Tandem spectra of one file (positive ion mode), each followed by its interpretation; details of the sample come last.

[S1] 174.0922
174.092 999 C11H12NO+ precursor
159.073 56
146.095 65
145.087 176
144.082 500 C10H10N+
132.079 63
131.073 200 C9H9N+•
130.065 129 C9H8N+
125.048 103
122.020 68
117.067 54
115.055 113 C9H7+
115.006 56
107.074 166 C7H9N+•
97.063 60
93.060 141
92.051 75
84.963 87
Call: Ion formula probably C11H12NO+. This spectrum alone may not be enough to confirm it. RT 0.8 min.

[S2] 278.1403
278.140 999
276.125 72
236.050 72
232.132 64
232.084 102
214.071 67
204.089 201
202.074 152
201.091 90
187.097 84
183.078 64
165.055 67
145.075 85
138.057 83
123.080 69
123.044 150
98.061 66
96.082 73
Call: Ion formula probably C15H20NO4+. RT 0.5 min.

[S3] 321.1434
244.144 66
235.128 61
218.097 85
210.126 87
192.113 150
191.070 74
181.098 999 C9H13N2O2+
178.087 155 C10H12NO2+
164.072 251 C9H10NO2+
163.088 726 C9H11N2O+
162.052 64
150.055 202 C8H8NO2+
137.060 103
136.076 573 C8H10NO+
135.094 100
123.081 113
122.060 551 C7H8NO+
97.065 60 C6H9O+
Call: Ion formula probably C16H21N2O5+. This spectrum alone may not be enough to confirm it. RT 3.5 min.

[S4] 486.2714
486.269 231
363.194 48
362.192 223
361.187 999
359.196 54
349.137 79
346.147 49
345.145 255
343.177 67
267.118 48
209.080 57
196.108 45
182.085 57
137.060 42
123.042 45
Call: Ion formula probably C28H37N3NaO3+. This ion alone may not settle the call. RT 4.4 min.

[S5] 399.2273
397.178 60
293.188 103 C16H25N2O3+
275.175 58 C16H23N2O2+
274.144 123 C16H20NO3+
271.114 51 C20H15O+
226.108 50 C11H16NO4+
209.080 96
208.097 212 C11H14NO3+
169.105 100
168.103 999 C9H14NO2+
166.088 244 C9H12NO2+
150.092 161 C9H12NO+
139.078 54
139.007 49
137.058 94
123.043 110
108.082 191 C7H10N+
107.049 223 C7H7O+
Call: C23H31N2O4+; most likely C23H30N2O4 as [M+H]+. No structure assigned. RT 5.1 min.

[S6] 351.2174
333.206 902 C20H29O4+
297.185 999 C20H25O2+
279.175 257 C20H23O+
269.191 605 C19H25O+
269.154 492 C18H21O2+
251.181 265 C19H23+
237.165 431 C18H21+
209.133 390
199.150 768 C15H19+
197.133 319
169.102 257 C13H13+
157.101 375 C12H13+
143.086 279 C11H11+
137.097 623 C9H13O+
131.086 351 C10H11+
119.086 348 C9H11+
117.070 285 C9H9+
111.044 468 C6H7O2+
Call: C20H31O5+; most likely C20H30O5 as [M+H]+. No structure assigned. RT 4.2 min.

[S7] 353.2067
189.076 47
188.072 500 C11H10NO2+
182.082 127 C9H12NO3+
170.062 41 C11H8NO+
166.087 42 C9H12NO2+
165.074 120
164.071 999 C9H10NO2+
159.093 278 C10H11N2+
146.061 176 C9H8NO+
136.076 316 C8H10NO+
132.080 54 C9H10N+
107.051 165 C7H7O+
Call: Ion formula probably C18H29N2O5+. This scan alone may not settle the call. RT 4.5 min.

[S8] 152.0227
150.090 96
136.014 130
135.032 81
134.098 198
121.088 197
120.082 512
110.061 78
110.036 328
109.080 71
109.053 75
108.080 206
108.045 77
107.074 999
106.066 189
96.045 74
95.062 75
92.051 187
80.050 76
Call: Unassigned. RT 0.2 min.

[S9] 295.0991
277.087 707 C18H13O3+
267.102 369 C17H15O3+
254.091 148
253.085 454
252.078 155 C16H12O3+•
250.094 136
249.096 127
237.109 261
235.133 117
235.074 161
212.085 106 C14H12O2+•
211.075 999 C14H11O2+
179.068 141
173.059 146 C11H9O2+
158.083 123
123.082 302
123.045 105
121.031 167
Call: Ion formula probably C18H15O4+. RT 3.9 min.

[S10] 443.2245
343.165 999
295.151 563
283.151 356
255.121 461
237.106 726
235.127 500
211.098 496 C11H15O4+
195.101 554
181.082 468
177.091 508 C11H13O2+
165.094 540
165.053 613 C7H10NaO3+
153.054 431 C8H9O3+
139.008 494
126.092 489
123.082 652
123.043 892
97.065 466 C6H9O+
Call: Ion formula probably C20H36NaO9+. This scan alone may not settle the call. RT 5.2 min.

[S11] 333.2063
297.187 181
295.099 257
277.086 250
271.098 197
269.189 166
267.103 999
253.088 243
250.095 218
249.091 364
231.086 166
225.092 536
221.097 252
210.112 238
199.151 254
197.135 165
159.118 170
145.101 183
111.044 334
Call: C20H29O4+; most likely C20H28O4 as [M+H]+. No structure assigned. Some main peaks are unassigned, so the spectrum may be mixed. RT 4.2 min.

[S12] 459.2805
459.284 60 C20H43O11+ precursor
457.220 90
457.172 71
456.189 63
442.184 54
398.176 50
336.147 56
327.139 78
271.145 52
243.134 52
229.121 49
177.115 165
151.064 121
150.057 87
138.057 48
133.088 705 C6H13O3+ (piece *CCOCCOCCO)
123.069 118
89.061 999 C4H9O2+ (piece *CCOCCO)
Call: [M+H]+ of C20H42O11, probably decaethylene glycol, OCCOCCOCCOCCOCCOCCOCCOCCOCCOCCO. Class: Organooxygen compounds. RT 3.6 min.
Possible structures for C20H42O11 [M+H]+ (probability): decaethylene glycol, OCCOCCOCCOCCOCCOCCOCCOCCOCCOCCO, p=81%; not listed, p=19%

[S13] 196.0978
196.098 229 C10H14NO3+ precursor
194.119 157
156.065 65
149.081 61
148.075 76
137.077 83
135.044 102 C8H7O2+
133.077 68
123.080 104
110.061 89 C6H8NO+
108.082 70 C7H10N+
108.051 78
107.074 115 C7H9N+•
107.050 111 C7H7O+
97.049 88
96.046 999 C5H6NO+
94.066 70 C6H8N+
83.050 107 C5H7O+
Call: C10H14NO3+; most likely C10H13NO3 as [M+H]+. No structure assigned. RT 0.4 min.

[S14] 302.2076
300.164 96
286.202 62
200.071 66
174.091 71 C11H12NO+
169.089 65
167.069 73
160.075 201
143.119 999 C7H15N2O+
139.076 61 C8H11O2+
137.096 60 C9H13O+
135.080 72
123.116 82
112.078 68
109.103 70
97.064 103 C6H9O+
93.069 73
86.097 769 C5H12N+
69.072 87
Call: C14H28N3O4+; most likely C14H27N3O4 as [M+H]+. No structure assigned. This scan alone may not settle the call. RT 3.5 min.
Possible structures for C14H27N3O4 [M+H]+ (probability): Gly-Ile-Ile, CCC(C)C(NC(=O)C(NC(=O)CN)C(C)CC)C(=O)O, p=15%; Gly-Leu-Ile, CCC(C)C(NC(=O)C(CC(C)C)NC(=O)CN)C(=O)O, p=4%; Gly-Ile-Leu, CCC(C)C(NC(=O)CN)C(=O)NC(CC(C)C)C(=O)O, p=4%; not listed, p=77%

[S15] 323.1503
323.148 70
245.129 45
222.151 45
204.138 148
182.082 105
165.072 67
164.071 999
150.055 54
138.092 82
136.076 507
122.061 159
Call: Low-mass fragments fit 122.061 C7H8NO+. Ranked ion formulas (unconfirmed): C18H19N4O2+ (score 0.40, explains 82%). RT 3.6 min.

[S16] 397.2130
273.132 160
272.129 999 C16H18NO3+
267.120 60 C21H15+
254.185 212
212.109 42 C14H14NO+
209.165 104 C12H21N2O+
209.079 47
181.087 44 C10H13O3+
171.114 55 C8H15N2O2+
150.091 40 C9H12NO+
141.103 115 C7H13N2O+
126.093 64 C7H12NO+
116.071 61 C5H10NO2+
86.096 81 C5H12N+
Call: Ion formula C23H29N2O4+; adduct and structure open. This scan alone may not settle the call. RT 4.2 min.

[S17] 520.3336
518.251 103
517.249 86
503.304 197
347.158 75 C12H27O11+
279.119 75
277.105 55
267.118 81
253.139 76
221.140 85 C10H21O5+ (piece *CCOCCOCCOCCOCCO)
216.209 82
215.143 105 C15H19O+
209.078 62
179.070 62 C10H11O3+
177.114 416 C8H17O4+ (piece *CCOCCOCCOCCO)
134.093 70
133.087 999 C6H13O3+ (piece *CCOCCOCCO)
131.073 68
89.061 743 C4H9O2+ (piece *CCOCCO)
Call: [M+NH4]+ of C22H46O12, probably undecaethylene glycol, OCCOCCOCCOCCOCCOCCOCCOCCOCCOCCOCCO. Class: Organooxygen compounds. RT 3.7 min.
Possible structures for C22H46O12 [M+NH4]+ (probability): undecaethylene glycol, OCCOCCOCCOCCOCCOCCOCCOCCOCCOCCOCCO, p=89%; not listed, p=11%

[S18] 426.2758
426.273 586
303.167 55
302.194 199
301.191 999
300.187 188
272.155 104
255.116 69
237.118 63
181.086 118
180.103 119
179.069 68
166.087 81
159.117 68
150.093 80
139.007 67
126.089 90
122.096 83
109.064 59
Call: Low-mass fragments fit 159.117 C12H15+, 150.093 C9H12NO+. Ranked ion formulas (unconfirmed): C25H36N3O3+ (score 0.22, explains 77%). RT 5.0 min.

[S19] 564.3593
562.257 131
547.334 190 C24H51O13+
545.208 136
323.147 377
311.197 154
311.142 129
309.140 154
295.149 123
295.113 142
267.120 156
248.152 127 C11H22NO5+
217.120 235
178.120 132
177.112 487 C8H17O4+ (piece *CCOCCOCCOCCO)
134.090 164
133.087 999 C6H13O3+ (piece *CCOCCOCCO)
120.081 180
89.061 526 C4H9O2+ (piece *CCOCCO)
Call: [M+NH4]+ of C24H50O13, probably dodecaethylene glycol, OCCOCCOCCOCCOCCOCCOCCOCCOCCOCCOCCOCCO. Class: Organooxygen compounds. RT 3.8 min.
Possible structures for C24H50O13 [M+NH4]+ (probability): dodecaethylene glycol, OCCOCCOCCOCCOCCOCCOCCOCCOCCOCCOCCOCCO, p=81%; not listed, p=19%

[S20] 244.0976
244.098 616 C14H14NO3+ precursor
200.100 52
151.077 66 C9H11O2+
139.111 51
139.010 64
137.062 50
134.061 64 C8H8NO+
123.081 114
123.045 719
122.059 215
121.101 67
113.059 53
109.066 84 C7H9O+
109.051 80
109.027 48
108.045 999 C6H6NO+
98.096 58
84.963 67
Call: C14H14NO3+; most likely C14H13NO3 as [M+H]+. No structure assigned. RT 0.8 min.

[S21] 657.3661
657.367 999 C28H58NaO15+ precursor
465.225 29
415.190 56
385.181 45
353.156 39
351.174 32
345.146 52
341.159 99
339.168 46 C14H27O9+
339.142 58
329.153 57
327.138 42
255.120 40
229.125 39 C15H17O2+
223.096 38
209.082 46
201.123 67
196.097 64
Call: Tentatively HO-PEG14-OH, OCCOCCOCCOCCOCCOCCOCCOCCOCCOCCOCCOCCOCCOCCO (C28H58O15, [M+Na]+). This ion alone may not settle the call. RT 4.0 min.

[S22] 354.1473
293.131 203 C18H17N2O2+
292.142 135
281.130 292 C17H17N2O2+
279.113 230 C17H15N2O2+
275.117 196 C15H17NO4+•
263.119 210 C17H15N2O+
249.103 306 C16H13N2O+
225.089 294 C10H13N2O4+
193.169 171
181.170 341
181.097 169 C9H13N2O2+
163.086 431
161.069 139
152.072 847 C8H10NO2+
150.056 999 C8H8NO2+
136.077 164 C8H10NO+
134.061 308 C8H8NO+
130.065 480 C9H8N+
Call: C19H20N3O4+; most likely C19H19N3O4 as [M+H]+. No structure assigned. RT 3.3 min.
Possible structures for C19H19N3O4 [M+H]+ (probability): Cc1ncc(CO)c(C2NC(C(=O)O)Cc3c2[nH]c2ccccc32)c1O, p=46%; Cc1ncc(CO)c(C=NC(Cc2c[nH]c3ccccc23)C(=O)O)c1O, p=9%; O=C(O)C1=CC(=CC=NC(Cc2c[nH]c3ccccc23)C(=O)O)CCN1, p=3%; not listed, p=42%

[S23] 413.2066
411.294 52
411.189 88
290.135 53
289.126 217
288.124 999 C16H18NO4+
274.105 77
255.119 65
253.107 59 C13H17O5+
237.118 54
211.096 60
209.077 160
182.084 85
181.084 62
178.083 94
152.070 61 C8H10NO2+
123.041 65
120.081 81 C8H10N+
107.050 90 C7H7O+
Call: C23H29N2O5+; most likely C23H28N2O5 as [M+H]+. No structure assigned. This scan alone may not settle the call. RT 4.1 min.

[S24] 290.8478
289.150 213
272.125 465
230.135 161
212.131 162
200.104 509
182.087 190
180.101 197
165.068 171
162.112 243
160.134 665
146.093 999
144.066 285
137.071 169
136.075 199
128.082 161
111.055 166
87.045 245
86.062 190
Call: Low-mass fragments fit 87.045 C4H7O2+, 86.062 C4H8NO+. RT 0.2 min.

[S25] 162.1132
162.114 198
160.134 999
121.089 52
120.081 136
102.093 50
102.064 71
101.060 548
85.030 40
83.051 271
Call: Ion formula C7H16NO3+; adduct and structure open. RT 0.2 min.

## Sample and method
Organism listed for the study: Homo sapiens
Mass spectrometer: maXis
Method: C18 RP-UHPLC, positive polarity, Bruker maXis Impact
Extract: ethanol
Data set: CIAO C18-LC-MS/MS Positive Polarity
